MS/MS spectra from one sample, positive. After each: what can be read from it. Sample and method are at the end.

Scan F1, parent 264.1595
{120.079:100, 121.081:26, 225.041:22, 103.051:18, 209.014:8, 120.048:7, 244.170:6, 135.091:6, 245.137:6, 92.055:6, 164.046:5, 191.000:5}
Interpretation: Tentatively 2-(4-methylpentanoylamino)-3-phenylpropanoic acid, CC(C)CCC(=O)NC(Cc1ccccc1)C(=O)O or a related isomer (C15H21NO3, [M+H]+). Likely class: Carboxylic acids and derivatives. This scan alone may not settle the call. RT 5.9 min.

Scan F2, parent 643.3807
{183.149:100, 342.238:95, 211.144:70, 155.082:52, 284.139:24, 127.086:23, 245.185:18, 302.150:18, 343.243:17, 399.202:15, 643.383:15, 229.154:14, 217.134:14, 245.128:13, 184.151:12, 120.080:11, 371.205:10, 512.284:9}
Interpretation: Tentatively CCC(C)C(NC(=O)C1CCCN1C(=O)C(Cc1ccccc1)NC(=O)C1CCCN1C(=O)CN)C(=O)NC(CC(C)C)C(=O)O or a related isomer (C33H50N6O7, [M+H]+). RT 5.0 min.
Candidates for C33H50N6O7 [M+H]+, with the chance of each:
- CCC(C)C(NC(=O)C(NC(=O)C1CCCN1C(=O)C(Cc1ccccc1)NC(=O)C1CCCN1C(=O)CN)C(C)CC)C(=O)O, p=0.09
- CCC(C)C(NC(=O)C1CCCN1C(=O)C(Cc1ccccc1)NC(=O)C1CCCN1C(=O)CN)C(=O)NC(CC(C)C)C(=O)O, p=0.03
- not listed, p=0.88

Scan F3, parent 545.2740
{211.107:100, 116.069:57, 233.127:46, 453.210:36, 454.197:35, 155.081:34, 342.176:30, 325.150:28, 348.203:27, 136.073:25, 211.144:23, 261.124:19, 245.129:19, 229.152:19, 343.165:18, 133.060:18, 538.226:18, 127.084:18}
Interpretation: Small ions: 116.069 C5H10NO2+. RT 5.2 min.

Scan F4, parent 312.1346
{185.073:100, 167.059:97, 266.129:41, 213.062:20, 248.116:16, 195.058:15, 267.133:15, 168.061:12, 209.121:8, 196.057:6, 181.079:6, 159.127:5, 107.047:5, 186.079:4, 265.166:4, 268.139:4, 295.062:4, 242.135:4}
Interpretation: Ion formula probably C17H18N3O3+. This spectrum alone may not be enough to confirm it. RT 6.1 min.
Candidates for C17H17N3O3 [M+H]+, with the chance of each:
- CC(C)C(NC(=O)c1cc2c(cn1)[nH]c1ccccc12)C(=O)O, p=0.37
- not listed, p=0.63

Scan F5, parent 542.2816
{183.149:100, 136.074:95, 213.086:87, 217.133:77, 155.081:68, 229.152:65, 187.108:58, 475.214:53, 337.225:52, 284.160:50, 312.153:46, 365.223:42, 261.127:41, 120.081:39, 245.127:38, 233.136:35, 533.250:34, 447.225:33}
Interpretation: Small ions: 120.081 C8H10N+. Often a marker: 120.081 (phenylalanine immonium); isomers are possible. RT 5.9 min.

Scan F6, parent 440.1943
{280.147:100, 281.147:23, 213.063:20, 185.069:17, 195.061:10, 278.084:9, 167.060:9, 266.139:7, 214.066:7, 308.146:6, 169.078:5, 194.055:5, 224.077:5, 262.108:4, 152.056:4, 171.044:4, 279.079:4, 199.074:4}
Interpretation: Likely formula C22H25N5O5 ([M+H]+, ion C22H26N5O5+). This scan alone may not settle the call. RT 6.0 min.
Candidates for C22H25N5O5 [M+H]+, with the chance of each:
- CC(C)CC(NC(=O)c1cc2c(cn1)[nH]c1ccccc12)C(=O)NC(CC(N)=O)C(=O)O (in silico), p=0.13
- not listed, p=0.87

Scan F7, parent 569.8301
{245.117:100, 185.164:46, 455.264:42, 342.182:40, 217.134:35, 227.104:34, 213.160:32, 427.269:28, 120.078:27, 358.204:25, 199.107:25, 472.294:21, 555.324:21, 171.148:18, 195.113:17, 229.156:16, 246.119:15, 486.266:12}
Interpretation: Unassigned. RT 5.2 min.

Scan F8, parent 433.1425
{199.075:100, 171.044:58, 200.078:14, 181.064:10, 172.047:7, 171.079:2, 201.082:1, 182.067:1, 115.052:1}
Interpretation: Likely CCOc1ccc2ccccc2c1C(=O)NC(C(=O)O)C1NC(C(=O)O)C(C)(C)S1 (C21H24N2O6S, [M+H]+). RT 5.3 min.
Candidates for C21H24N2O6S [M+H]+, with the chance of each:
- CCOc1ccc2ccccc2c1C(=O)NC(C(=O)O)C1NC(C(=O)O)C(C)(C)S1, p=0.70
- not listed, p=0.30

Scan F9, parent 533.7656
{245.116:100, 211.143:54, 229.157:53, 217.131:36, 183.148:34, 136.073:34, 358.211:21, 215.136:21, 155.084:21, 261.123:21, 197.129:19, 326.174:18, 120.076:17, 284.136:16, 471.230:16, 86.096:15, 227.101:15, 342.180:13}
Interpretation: Small ions: 86.096 C5H12N+. Often a marker: 86.096 (leucine or isoleucine immonium); isomers are possible. RT 5.2 min.

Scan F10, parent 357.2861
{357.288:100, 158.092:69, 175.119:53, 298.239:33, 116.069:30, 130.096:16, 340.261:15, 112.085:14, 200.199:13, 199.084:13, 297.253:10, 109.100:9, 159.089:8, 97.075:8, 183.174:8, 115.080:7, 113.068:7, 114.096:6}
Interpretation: Small ions: 130.096 C5H12N3O+, 116.069 C5H10NO2+. RT 6.0 min.

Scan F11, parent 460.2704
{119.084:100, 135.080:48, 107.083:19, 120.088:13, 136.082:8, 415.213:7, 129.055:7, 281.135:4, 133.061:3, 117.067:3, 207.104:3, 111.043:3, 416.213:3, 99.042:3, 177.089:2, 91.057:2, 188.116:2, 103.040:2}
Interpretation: Ion formula C26H38NO6+; adduct and structure open. This scan alone may not settle the call. RT 6.2 min.

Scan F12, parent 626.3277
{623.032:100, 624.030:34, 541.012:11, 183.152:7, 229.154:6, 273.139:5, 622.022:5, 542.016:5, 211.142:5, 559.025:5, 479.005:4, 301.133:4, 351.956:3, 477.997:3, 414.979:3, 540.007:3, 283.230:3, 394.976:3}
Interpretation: Ion formula probably C31H44N7O7+. Some main peaks are unassigned, so the spectrum may be mixed. RT 6.0 min.

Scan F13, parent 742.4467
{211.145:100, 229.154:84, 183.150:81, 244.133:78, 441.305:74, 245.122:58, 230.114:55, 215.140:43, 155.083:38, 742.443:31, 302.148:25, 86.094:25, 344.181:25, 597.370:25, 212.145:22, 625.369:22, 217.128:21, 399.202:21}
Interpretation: Main product ions: 229.154 C11H21N2O3+, 211.145 C11H19N2O2+, 183.150 C10H19N2O+. Tentatively CCC(C)C(NC(=O)C(NC(=O)C1CCCN1C(=O)C(Cc1ccccc1)NC(=O)C1CCCN1C(=O)CN)C(C)CC)C(=O)NC(C(=O)O)C(C)C or a related isomer (C38H59N7O8, [M+H]+). Likely class: Polypeptides. RT 5.2 min.
Candidates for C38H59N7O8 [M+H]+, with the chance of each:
- CCC(C)C(NC(=O)C(NC(=O)C1CCCN1C(=O)C(Cc1ccccc1)NC(=O)C1CCCN1C(=O)CN)C(C)CC)C(=O)NC(C(=O)O)C(C)C, p=0.22
- CCC(C)C(NC(=O)C1CCCN1C(=O)C(Cc1ccccc1)NC(=O)C1CCCN1C(=O)CN)C(=O)NC(CC(C)C)C(=O)NC(C(=O)O)C(C)C, p=0.16
- not listed, p=0.62

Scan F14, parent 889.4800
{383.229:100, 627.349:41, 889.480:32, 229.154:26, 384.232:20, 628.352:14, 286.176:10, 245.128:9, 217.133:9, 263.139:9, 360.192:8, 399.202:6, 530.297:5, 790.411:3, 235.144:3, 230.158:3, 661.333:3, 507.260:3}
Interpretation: Tentatively CCC(C)C(NC(=O)C1CCCN1C(=O)CNC(=O)C1CCCN1C(=O)C(Cc1ccccc1)NC(=O)C1CCCN1C(=O)C(Cc1ccc(O)cc1)NC(=O)C(N)C(C)C)C(=O)O or a related isomer (C46H64N8O10, [M+H]+). RT 4.9 min.
Candidates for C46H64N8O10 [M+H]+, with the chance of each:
- CCC(C)C(NC(=O)C1CCCN1C(=O)CNC(=O)C1CCCN1C(=O)C(Cc1ccccc1)NC(=O)C1CCCN1C(=O)C(Cc1ccc(O)cc1)NC(=O)C(N)C(C)C)C(=O)O, p=0.38
- not listed, p=0.62

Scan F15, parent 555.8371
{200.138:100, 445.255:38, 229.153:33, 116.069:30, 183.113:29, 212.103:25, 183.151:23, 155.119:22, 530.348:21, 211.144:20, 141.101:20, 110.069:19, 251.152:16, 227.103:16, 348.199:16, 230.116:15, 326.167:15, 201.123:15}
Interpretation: Small ions: 116.069 C5H10NO2+. RT 5.1 min.

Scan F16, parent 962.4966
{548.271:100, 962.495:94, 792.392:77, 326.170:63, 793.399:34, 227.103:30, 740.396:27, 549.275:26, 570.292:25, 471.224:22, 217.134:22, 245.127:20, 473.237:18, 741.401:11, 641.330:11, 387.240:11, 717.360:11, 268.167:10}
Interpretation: Assigned ions: 245.127 C14H17N2O2+, 217.134 C13H17N2O+. Likely formula C48H67N9O12 ([M+H]+, ion C48H68N9O12+). Likely class: Carboxylic acids and derivatives. RT 5.0 min.
Candidates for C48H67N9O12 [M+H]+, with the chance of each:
- CC(NC(=O)C(N)C(C)C)C(=O)N1CCCC1C(=O)NC(Cc1ccccc1)C(=O)N1CCCC1C(=O)NC(CCC(=O)O)C(=O)NC(C(=O)NC(Cc1ccccc1)C(=O)NCC(=O)O)C(C)C (in silico), p=0.14
- not listed, p=0.86

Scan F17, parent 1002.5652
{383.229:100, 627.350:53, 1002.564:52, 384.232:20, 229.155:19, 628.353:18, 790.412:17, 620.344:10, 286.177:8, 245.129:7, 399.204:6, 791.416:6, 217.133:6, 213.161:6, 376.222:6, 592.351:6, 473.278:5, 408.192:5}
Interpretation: Likely formula C52H75N9O11 ([M+H]+, ion C52H76N9O11+). RT 5.3 min.

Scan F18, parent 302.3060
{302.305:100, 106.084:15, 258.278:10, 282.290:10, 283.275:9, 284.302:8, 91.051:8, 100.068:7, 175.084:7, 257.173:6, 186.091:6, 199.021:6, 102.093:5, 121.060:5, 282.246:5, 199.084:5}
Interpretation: Ion formula probably C18H40NO2+. RT 6.1 min.

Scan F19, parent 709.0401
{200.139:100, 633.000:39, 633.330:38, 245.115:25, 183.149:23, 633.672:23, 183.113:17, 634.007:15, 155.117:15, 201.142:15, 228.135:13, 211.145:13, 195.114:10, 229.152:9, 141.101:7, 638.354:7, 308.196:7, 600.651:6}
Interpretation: Neutral losses: C2H5NO2 to 634.007. RT 5.6 min.

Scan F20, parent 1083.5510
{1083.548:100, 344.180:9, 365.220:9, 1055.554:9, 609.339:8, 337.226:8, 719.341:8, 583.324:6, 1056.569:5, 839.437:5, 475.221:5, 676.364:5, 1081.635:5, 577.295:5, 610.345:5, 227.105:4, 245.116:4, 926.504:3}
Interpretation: Neutral losses: CO to 1055.554. RT 5.9 min.

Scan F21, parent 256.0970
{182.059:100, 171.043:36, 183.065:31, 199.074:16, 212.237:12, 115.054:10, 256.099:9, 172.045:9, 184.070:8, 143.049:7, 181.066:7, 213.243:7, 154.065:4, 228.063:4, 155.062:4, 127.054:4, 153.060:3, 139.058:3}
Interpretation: Peaks explained: 199.074 C13H11O2+, 182.059 C12H8NO+, 171.043 C11H7O2+, 154.065 C11H8N+, 143.049 C10H7O+, 115.054 C9H7+. Likely formula C15H13NO3 ([M+H]+, ion C15H14NO3+). RT 6.1 min.

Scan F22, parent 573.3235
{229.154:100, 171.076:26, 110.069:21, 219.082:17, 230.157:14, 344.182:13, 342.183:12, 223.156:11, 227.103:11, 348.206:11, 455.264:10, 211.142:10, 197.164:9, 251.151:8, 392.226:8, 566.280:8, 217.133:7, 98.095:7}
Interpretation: Assigned ions: 229.154 C11H21N2O3+, 171.076 C7H11N2O3+. Ion formula probably C25H45N6O9+. RT 5.5 min.

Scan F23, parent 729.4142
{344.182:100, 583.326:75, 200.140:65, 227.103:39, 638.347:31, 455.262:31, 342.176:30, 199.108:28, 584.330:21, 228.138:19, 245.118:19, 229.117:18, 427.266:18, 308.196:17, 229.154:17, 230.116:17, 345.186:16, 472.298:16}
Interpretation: Neutral losses: C3H9NO2 to 638.347. RT 5.7 min.

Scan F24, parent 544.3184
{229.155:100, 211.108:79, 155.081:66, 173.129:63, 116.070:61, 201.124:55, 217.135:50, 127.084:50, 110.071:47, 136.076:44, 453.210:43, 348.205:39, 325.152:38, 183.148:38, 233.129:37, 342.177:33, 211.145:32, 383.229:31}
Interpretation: Small ions: 116.070 C5H10NO2+. RT 5.3 min.

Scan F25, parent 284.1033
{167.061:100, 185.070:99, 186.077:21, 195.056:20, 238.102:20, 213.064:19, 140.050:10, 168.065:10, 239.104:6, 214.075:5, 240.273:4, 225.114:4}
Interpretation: Ion formula C15H14N3O3+; adduct and structure open. Likely class: Indoles and derivatives. RT 6.0 min.

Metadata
Organism: Staphylococcus aureus
Instrument: impact
Strain: D712
Medium: CA-MHB
Method: positive polarity, MS2
Time: 0.75 h
Title: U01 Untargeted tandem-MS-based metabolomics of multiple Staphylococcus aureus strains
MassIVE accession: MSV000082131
